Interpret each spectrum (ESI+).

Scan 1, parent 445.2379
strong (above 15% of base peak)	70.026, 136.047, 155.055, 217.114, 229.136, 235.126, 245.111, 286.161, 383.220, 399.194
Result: Probably not a sample metabolite as such: magnesium adduct ion, MgC17H38N2O8Na+. Eluted at 3.3 min.

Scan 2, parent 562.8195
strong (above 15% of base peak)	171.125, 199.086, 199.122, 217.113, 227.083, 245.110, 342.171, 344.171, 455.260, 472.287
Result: Unassigned. Eluted at 3.4 min.

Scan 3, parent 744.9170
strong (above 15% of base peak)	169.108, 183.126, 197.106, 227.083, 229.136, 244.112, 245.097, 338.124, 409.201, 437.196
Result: Fragments with one fitting formula: 169.108 C7H13N4O+. Eluted at 3.6 min.

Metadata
Organism: Paenibacillus
Acquired on: impact HD
Run details: material: bacterial culture extract; medium: BHI; time: 48 h
Data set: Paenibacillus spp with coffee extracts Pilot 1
